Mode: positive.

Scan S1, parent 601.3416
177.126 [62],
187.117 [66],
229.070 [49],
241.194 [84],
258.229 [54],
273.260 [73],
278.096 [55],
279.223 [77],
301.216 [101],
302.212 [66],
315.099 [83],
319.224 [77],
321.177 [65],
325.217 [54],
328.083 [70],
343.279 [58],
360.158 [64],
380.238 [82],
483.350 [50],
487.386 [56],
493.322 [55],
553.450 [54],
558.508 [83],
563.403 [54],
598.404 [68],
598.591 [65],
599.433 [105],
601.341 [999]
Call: Tentative composition C36H51NaO4P+. This ion alone may not settle the call. RT = 631 s

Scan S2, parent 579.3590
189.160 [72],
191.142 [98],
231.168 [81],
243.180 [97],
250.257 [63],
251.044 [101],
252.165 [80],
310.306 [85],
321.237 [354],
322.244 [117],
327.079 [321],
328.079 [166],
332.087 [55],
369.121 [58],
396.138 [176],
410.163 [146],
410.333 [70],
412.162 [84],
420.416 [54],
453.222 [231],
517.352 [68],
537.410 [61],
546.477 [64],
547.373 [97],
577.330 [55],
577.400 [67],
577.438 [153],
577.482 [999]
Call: Tentative composition C36H52O4P+. A better scan would help confirm this. RT = 629 s

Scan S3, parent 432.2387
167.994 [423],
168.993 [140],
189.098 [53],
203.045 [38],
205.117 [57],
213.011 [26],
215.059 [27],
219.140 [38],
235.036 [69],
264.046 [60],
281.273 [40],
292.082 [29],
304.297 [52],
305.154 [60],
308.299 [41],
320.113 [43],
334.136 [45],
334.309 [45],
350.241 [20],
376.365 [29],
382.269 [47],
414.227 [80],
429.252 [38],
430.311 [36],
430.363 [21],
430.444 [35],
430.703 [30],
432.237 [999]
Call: Tentative composition C25H38NOS2+. RT = 617 s

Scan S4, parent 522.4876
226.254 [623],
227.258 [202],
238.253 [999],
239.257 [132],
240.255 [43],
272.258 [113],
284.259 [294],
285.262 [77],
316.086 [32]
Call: Tentative composition C33H64NO3+. A better scan would help confirm this. Confidence 0.77. RT = 645 s.
Peak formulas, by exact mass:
  284.259 C17H34NO2+
  272.258 C16H34NO2+
  238.253 C16H32N+
  226.254 C15H32N+

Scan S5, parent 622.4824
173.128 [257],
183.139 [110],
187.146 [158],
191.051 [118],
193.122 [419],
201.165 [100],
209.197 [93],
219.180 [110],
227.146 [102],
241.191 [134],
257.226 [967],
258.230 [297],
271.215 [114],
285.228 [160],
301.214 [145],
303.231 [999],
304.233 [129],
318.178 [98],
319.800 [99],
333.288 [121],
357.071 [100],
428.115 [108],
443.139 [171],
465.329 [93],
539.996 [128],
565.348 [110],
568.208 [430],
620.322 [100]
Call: Tentative composition C40H64NO4+. RT = 619 s

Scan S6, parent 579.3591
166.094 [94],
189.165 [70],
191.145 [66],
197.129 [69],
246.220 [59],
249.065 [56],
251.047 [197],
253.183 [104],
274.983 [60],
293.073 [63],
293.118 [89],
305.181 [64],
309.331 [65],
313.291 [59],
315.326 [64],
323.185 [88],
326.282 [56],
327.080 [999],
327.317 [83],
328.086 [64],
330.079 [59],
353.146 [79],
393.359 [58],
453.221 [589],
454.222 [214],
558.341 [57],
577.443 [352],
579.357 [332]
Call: Tentative composition C36H52O4P+. A better scan would help confirm this. RT = 632 s

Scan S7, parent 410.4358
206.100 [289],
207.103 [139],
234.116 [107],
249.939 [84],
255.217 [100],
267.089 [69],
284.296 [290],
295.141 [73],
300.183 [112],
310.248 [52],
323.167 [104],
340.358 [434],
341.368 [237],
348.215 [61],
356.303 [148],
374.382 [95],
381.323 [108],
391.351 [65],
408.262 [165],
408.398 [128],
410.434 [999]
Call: The ion is C27H56NO+. A better scan would help confirm this. RT = 642 s

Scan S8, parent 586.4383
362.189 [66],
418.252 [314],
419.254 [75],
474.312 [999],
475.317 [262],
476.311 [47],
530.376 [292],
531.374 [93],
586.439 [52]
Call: Likely formula C36H60NO3P ([M+H]+, ion C36H61NO3P+). Confidence 0.82. RT = 645 s.
Possible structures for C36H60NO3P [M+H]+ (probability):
  CCCCN(CCCC)P(=O)(Oc1ccc(C(C)(C)C)cc1C(C)(C)C)Oc1ccc(C(C)(C)C)cc1C(C)(C)C (in silico) 11%
  CC(C)(C)c1cc(C(C)(C)C)c(OP(N)(=O)Oc2c(C(C)(C)C)cc(C(C)(C)C)cc2C(C)(C)C)c(C(C)(C)C)c1 (in silico) 3%
  other 86%
Peak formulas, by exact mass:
  586.439 C36H61NO3P+ (precursor)
  530.376 C32H53NO3P+ (C4H8 lost)
  474.312 C28H45NO3P+
  418.252 C24H37NO3P+
  362.189 C20H29NO3P+

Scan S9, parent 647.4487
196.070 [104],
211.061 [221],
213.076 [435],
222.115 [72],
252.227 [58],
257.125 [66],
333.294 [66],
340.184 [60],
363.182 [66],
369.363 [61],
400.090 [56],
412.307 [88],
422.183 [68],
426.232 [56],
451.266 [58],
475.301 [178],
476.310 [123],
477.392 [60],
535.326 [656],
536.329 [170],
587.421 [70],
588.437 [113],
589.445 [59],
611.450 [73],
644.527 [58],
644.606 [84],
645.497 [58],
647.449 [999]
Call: Likely formula C36H64O8 ([M+Na]+, ion C36H64NaO8+). A better scan would help confirm this. Confidence 0.81. RT = 625 s.
Peak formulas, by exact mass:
  647.449 C36H64NaO8+ (precursor)
  535.326 C28H48NaO8+
  476.310 C26H45NaO6+•
  475.301 C26H44NaO6+
  451.266 C23H40NaO7+
  213.076 C10H13O5+

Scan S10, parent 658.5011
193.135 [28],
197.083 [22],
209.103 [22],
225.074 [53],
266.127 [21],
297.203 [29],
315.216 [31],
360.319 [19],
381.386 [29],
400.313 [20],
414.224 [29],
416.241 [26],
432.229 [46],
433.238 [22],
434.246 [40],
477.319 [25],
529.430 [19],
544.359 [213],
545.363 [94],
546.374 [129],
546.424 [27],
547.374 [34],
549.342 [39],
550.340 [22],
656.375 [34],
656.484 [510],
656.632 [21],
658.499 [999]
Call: Tentative composition C38H69NNaO6+. This ion alone may not settle the call. RT = 629 s

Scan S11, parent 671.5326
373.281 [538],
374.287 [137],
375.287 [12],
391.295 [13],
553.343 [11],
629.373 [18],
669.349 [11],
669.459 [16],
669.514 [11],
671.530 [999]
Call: Tentative composition C39H72N2NaO5+. This ion alone may not settle the call. Confidence 0.80. RT = 637 s.
Peak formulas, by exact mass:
  671.530 C39H72N2NaO5+ (precursor)
  373.281 C21H38N2NaO2+

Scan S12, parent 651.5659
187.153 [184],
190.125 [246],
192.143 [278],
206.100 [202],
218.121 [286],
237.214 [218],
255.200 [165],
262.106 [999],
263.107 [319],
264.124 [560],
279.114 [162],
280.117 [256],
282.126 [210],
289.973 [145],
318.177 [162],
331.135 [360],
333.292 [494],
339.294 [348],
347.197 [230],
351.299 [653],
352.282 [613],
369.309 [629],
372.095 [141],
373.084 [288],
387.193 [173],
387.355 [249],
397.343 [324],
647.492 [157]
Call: The ion is C39H75N2O5+. A better scan would help confirm this. RT = 635 s

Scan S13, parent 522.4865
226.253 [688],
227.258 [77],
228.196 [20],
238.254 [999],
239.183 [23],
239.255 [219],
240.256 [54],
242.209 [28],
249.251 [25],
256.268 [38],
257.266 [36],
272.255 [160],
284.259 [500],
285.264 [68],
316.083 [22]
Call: Tentative composition C33H64NO3+. A better scan would help confirm this. Confidence 0.77. RT = 646 s.
Peak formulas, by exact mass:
  284.259 C17H34NO2+
  238.254 C16H32N+
  226.253 C15H32N+

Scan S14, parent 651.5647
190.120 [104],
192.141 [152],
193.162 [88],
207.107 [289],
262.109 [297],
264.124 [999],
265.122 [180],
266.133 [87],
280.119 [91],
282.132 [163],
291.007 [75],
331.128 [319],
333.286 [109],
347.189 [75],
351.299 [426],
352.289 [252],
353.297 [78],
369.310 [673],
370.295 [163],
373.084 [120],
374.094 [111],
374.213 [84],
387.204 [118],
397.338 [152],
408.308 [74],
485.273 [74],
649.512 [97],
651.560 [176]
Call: Likely formula C39H74N2O5 ([M+H]+, ion C39H75N2O5+). A better scan would help confirm this. Confidence 0.82. RT = 634 s.
Possible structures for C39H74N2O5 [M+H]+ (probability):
  CCCCCCCCC=CCCCCCCCC(=O)OC(CCCCCCCCCCCCC)CC(=O)NC(CCCN)C(=O)O (in silico) 7%
  CCCCCCCCC=CCCCCCCCC(=O)OC(CCCCCCCC)CCCCCCC(=O)NC(CCCN)C(=O)O 6%
  other 87%
Peak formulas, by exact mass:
  651.560 C39H75N2O5+ (precursor)
  370.295 C21H40NO4+
  369.310 C21H41N2O3+
  351.299 C21H39N2O2+
  282.132 C14H20NO5+
  264.124 C14H18NO4+

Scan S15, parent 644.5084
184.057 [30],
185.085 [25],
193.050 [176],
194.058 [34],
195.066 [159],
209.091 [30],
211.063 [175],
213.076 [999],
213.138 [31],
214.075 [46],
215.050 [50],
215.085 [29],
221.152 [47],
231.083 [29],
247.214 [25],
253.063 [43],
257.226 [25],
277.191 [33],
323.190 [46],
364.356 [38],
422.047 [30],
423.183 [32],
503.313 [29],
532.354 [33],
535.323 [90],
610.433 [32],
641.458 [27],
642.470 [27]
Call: Tentative composition C36H70NO8+. A better scan would help confirm this. Confidence 0.69. RT = 621 s.
Peak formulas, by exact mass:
  221.152 C14H21O2+
  213.076 C10H13O5+
  195.066 C10H11O4+
  193.050 C10H9O4+

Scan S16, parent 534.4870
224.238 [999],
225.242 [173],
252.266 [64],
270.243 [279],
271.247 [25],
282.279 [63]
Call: Tentatively the lipid Cer 32:0;O2 (C32H65NO3, [M+Na]+). This ion alone may not settle the call. Confidence 0.63. RT = 627 s.
Peak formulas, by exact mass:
  282.279 C18H36NO+
  270.243 C16H32NO2+
  224.238 C15H30N+

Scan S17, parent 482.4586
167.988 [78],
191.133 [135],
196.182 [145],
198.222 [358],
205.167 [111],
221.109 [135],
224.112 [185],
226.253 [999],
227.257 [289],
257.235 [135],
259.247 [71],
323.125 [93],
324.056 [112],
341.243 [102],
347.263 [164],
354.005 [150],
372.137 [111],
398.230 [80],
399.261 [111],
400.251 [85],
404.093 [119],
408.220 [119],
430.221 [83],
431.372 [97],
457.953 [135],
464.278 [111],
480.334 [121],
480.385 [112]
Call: Tentative composition C30H60NO3+. A better scan would help confirm this. Much of the strong signal is not assigned to this ion. RT = 622 s

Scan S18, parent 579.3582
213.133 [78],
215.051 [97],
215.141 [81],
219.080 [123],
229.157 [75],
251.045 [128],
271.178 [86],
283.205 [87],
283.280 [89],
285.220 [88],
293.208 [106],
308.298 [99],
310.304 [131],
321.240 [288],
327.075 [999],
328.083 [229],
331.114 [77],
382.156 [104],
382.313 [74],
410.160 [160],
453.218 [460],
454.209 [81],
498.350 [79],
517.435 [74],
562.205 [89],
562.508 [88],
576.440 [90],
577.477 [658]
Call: Tentative composition C36H52O4P+. A better scan would help confirm this. RT = 630 s

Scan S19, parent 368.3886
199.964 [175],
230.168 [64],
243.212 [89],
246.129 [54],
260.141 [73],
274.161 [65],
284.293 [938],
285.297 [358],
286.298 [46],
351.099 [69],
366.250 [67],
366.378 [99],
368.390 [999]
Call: The ion is C24H50NO+. A better scan would help confirm this. RT = 623 s

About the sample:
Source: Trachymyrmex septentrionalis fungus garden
Instrument: maXis
Method: C18 reversed phase, ESI, maXis Q-TOF
Material: fungus garden
Extract: dichloromethane/methanol
Title: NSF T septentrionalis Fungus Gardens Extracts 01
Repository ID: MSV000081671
